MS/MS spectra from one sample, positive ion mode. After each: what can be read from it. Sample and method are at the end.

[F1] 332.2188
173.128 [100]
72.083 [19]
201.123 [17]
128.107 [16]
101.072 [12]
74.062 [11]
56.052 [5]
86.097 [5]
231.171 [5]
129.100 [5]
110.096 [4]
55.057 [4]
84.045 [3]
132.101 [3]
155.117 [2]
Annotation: Ion C15H30N3O5+, likely [M+H]+ of C15H29N3O5; structure open. RT 306 s.
Structure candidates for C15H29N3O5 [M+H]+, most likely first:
  Thr-Val-Leu, CC(C)CC(NC(=O)C(NC(=O)C(N)C(C)O)C(C)C)C(=O)O 21%
  Thr-Val-Ile, CCC(C)C(NC(=O)C(NC(=O)C(N)C(C)O)C(C)C)C(=O)O 9%
  none of these 70%
Annotated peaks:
  86.097: C5H12N+
  101.072: C4H9N2O+
  110.096: C7H12N+
  128.107: C7H14NO+
  173.128: C8H17N2O2+
  201.123: C9H17N2O3+
  231.171: C11H23N2O3+

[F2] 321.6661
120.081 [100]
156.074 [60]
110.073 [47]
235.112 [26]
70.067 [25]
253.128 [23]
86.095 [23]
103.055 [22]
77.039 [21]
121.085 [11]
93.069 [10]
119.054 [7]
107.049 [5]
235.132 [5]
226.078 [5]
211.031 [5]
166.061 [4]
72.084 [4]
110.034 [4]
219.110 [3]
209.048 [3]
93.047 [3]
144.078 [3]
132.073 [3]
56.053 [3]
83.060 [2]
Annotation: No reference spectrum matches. No formula scored well. Small ions: 120.081 C8H10N+, 103.055 C8H7+, 77.039 C6H5+. Commonly read as 120.081 (phenylalanine immonium), though other structures fit. RT 318 s.

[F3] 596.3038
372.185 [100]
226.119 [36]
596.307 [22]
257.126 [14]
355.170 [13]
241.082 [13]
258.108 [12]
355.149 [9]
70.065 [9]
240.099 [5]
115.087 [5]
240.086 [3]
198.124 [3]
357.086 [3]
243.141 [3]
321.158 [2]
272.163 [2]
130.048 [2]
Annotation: Ion C26H42N7O9+, likely [M+H]+ of C26H41N7O9; structure open. RT 307 s.
Annotated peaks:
  70.065: C4H8N+
  115.087: C5H11N2O+
  226.119: C10H16N3O3+
  257.126: C10H17N4O4+
  258.108: C10H16N3O5+
  372.185: C10H26N7O8+
  596.307: precursor

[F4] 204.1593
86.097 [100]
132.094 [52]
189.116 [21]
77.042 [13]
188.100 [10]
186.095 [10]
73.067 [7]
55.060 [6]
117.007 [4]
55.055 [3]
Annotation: Ion formula probably C10H22NO3+. RT 309 s.
Annotated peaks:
  86.097: C5H12N+
  132.094: C10H12+•

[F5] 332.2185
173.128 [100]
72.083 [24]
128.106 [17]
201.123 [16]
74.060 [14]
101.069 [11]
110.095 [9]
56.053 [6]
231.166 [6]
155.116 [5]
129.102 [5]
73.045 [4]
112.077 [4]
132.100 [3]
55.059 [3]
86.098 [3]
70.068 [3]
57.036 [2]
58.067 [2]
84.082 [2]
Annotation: Ion C15H30N3O5+, likely [M+H]+ of C15H29N3O5; structure open. This scan alone may not settle the call. RT 309 s.
Structure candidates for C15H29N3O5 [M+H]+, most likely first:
  Thr-Val-Leu, CC(C)CC(NC(=O)C(NC(=O)C(N)C(C)O)C(C)C)C(=O)O 19%
  Thr-Val-Ile, CCC(C)C(NC(=O)C(NC(=O)C(N)C(C)O)C(C)C)C(=O)O 8%
  none of these 73%
Annotated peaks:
  74.060: C3H8NO+
  110.095: C7H12N+
  128.106: C7H14NO+
  129.102: C6H13N2O+
  173.128: C8H17N2O2+
  201.123: C9H17N2O3+

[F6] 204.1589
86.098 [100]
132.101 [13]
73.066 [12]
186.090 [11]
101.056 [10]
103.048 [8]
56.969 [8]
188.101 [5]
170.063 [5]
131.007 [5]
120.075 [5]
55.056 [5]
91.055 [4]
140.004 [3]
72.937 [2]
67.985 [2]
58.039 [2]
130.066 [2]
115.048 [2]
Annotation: Ion formula probably C10H22NO3+. This spectrum alone may not be enough to confirm it. Much of the strong signal is not assigned to this ion. RT 307 s.

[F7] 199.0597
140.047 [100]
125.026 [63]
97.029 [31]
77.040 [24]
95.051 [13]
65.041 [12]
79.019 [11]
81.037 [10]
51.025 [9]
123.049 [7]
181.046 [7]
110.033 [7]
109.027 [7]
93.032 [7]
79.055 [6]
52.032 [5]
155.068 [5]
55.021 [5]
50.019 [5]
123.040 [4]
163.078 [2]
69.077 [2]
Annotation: [M+H]+ of C9H10O5; best candidate, uncertain: Syringic acid, COc1cc(C(=O)O)cc(OC)c1O. This scan alone may not settle the call. RT 315 s.
Structure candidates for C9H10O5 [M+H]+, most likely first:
  Syringic acid, COc1cc(C(=O)O)cc(OC)c1O 52%
  3-Hydroxy-4,5-dimethoxybenzoic acid, COc1cc(C(=O)O)cc(O)c1OC 15%
  none of these 33%
Annotated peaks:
  77.040: C6H5+
  79.055: C6H7+
  97.029: C5H5O2+
  140.047: C7H8O3+•

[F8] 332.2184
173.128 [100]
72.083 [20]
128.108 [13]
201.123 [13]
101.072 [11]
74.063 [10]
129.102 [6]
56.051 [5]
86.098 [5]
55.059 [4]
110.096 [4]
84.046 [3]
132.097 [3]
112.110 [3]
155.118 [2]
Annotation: Ion C15H30N3O5+, likely [M+H]+ of C15H29N3O5; structure open. RT 308 s.
Structure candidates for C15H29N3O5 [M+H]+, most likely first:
  Thr-Val-Leu, CC(C)CC(NC(=O)C(NC(=O)C(N)C(C)O)C(C)C)C(=O)O 20%
  Thr-Val-Ile, CCC(C)C(NC(=O)C(NC(=O)C(N)C(C)O)C(C)C)C(=O)O 14%
  none of these 66%
Annotated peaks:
  86.098: C5H12N+
  101.072: C4H9N2O+
  128.108: C7H14NO+
  129.102: C6H13N2O+
  173.128: C8H17N2O2+
  201.123: C9H17N2O3+

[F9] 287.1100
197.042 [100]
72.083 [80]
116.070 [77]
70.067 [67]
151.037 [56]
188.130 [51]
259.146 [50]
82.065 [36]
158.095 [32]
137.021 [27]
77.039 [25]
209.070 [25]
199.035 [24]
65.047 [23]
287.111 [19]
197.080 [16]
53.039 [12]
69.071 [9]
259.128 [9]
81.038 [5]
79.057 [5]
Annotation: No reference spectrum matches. No formula scored well. Small ions: 116.070 C5H10NO2+, 82.065 C5H8N+, 77.039 C6H5+, 69.071 C5H9+, 53.039 C4H5+. RT 315 s.

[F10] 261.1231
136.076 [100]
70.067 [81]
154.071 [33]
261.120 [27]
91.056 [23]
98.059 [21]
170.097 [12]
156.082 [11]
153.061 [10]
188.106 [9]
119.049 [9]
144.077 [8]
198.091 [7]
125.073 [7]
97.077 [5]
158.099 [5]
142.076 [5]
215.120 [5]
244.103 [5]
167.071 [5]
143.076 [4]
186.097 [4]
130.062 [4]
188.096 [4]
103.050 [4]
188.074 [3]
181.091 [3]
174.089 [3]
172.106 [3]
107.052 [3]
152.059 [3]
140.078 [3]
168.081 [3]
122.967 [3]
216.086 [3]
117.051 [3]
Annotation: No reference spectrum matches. No formula scored well. Small ions: 170.097 C12H12N+, 97.077 C5H9N2+. RT 313 s.

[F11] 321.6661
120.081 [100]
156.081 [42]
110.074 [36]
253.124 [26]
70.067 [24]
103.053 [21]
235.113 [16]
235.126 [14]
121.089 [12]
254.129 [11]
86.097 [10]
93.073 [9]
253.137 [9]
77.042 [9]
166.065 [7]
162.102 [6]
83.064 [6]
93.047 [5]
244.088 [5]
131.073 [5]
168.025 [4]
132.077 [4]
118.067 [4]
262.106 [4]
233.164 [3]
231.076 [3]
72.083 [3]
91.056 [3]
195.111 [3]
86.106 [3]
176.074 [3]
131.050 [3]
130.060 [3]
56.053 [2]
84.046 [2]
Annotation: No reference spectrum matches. No formula scored well. Small ions: 120.081 C8H10N+, 86.097 C5H12N+. Commonly read as 120.081 (phenylalanine immonium), though other structures fit. RT 316 s.

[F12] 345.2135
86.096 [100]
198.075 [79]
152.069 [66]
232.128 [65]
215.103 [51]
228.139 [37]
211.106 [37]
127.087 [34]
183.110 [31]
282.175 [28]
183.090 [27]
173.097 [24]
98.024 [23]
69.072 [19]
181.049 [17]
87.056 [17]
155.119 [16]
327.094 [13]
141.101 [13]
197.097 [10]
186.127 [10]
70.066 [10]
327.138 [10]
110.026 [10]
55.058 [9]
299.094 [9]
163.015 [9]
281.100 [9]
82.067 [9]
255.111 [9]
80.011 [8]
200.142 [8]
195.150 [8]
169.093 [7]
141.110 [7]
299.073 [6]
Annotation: Tentatively Ile-Asn-Val, CCC(C)C(N)C(=O)NC(CC(N)=O)C(=O)NC(C(=O)O)C(C)C or a related isomer (C15H28N4O5, [M+H]+). RT 316 s.
Structure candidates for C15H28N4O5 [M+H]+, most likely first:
  Ile-Asn-Val, CCC(C)C(N)C(=O)NC(CC(N)=O)C(=O)NC(C(=O)O)C(C)C 38%
  Leu-Asn-Val, CC(C)CC(N)C(=O)NC(CC(N)=O)C(=O)NC(C(=O)O)C(C)C 7%
  none of these 55%
Annotated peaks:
  70.066: C4H8N+
  86.096: C5H12N+
  87.056: C3H7N2O+
  98.024: C4H4NO2+
  127.087: C6H11N2O+
  141.101: C7H13N2O+
  155.119: C8H15N2O+
  173.097: C12H13O+
  181.049: C9H9O4+
  183.090: C9H13NO3+•
  183.110: C4H15N4O4+
  186.127: C13H16N+
  195.150: C11H19N2O+
  215.103: C9H15N2O4+
  228.139: C13H16N4+•
  232.128: C9H18N3O4+

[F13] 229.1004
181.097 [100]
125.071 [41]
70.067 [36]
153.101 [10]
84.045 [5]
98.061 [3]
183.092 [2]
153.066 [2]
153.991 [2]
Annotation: Tentatively cyclo(methionylpropyl), CSCCC1NC(=O)C2CCCN2C1=O or a related isomer (C10H16N2O2S, [M+H]+). RT 308 s.
Structure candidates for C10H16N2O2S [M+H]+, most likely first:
  cyclo(methionylpropyl), CSCCC1NC(=O)C2CCCN2C1=O 59%
  none of these 41%
Annotated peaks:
  84.045: C4H6NO+
  125.071: C6H9N2O+
  181.097: C9H13N2O2+

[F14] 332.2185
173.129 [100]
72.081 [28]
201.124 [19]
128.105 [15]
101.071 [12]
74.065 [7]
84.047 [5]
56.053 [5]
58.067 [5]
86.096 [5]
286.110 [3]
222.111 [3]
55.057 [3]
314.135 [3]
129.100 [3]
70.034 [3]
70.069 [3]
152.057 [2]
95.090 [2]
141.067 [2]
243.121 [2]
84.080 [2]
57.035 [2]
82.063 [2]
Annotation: Ion C15H30N3O5+, likely [M+H]+ of C15H29N3O5; structure open. RT 310 s.
Structure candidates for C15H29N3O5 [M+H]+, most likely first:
  Thr-Val-Leu, CC(C)CC(NC(=O)C(NC(=O)C(N)C(C)O)C(C)C)C(=O)O 20%
  Thr-Val-Ile, CCC(C)C(NC(=O)C(NC(=O)C(N)C(C)O)C(C)C)C(=O)O 14%
  none of these 66%
Annotated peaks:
  72.081: C4H10N+
  86.096: C5H12N+
  101.071: C4H9N2O+
  173.129: C8H17N2O2+
  201.124: C9H17N2O3+

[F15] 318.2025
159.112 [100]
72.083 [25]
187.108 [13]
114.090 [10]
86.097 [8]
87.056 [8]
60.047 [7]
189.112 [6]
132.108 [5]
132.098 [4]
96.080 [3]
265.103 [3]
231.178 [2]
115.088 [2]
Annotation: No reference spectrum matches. No formula scored well. Small ions: 87.056 C3H7N2O+, 86.097 C5H12N+. RT 308 s.

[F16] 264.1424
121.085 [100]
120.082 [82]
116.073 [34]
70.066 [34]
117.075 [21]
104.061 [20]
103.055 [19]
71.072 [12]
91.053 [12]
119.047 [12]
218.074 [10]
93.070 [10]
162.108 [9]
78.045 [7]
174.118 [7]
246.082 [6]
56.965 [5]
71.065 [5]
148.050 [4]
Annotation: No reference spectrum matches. No formula scored well. Small ions: 120.082 C8H10N+, 103.055 C8H7+, 93.070 C7H9+, 70.066 C4H8N+. Commonly read as 120.082 (phenylalanine immonium), 70.066 (proline immonium), though other structures fit. RT 308 s.

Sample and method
Source given for the study: vinegar
Instrument: Agilent 5977B,  TripleTOF5600
This injection: material: commercial vinegar
Dataset: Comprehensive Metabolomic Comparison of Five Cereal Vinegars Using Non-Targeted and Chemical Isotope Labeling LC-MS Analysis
Keywords: GC-MS, LC-MS
MassIVE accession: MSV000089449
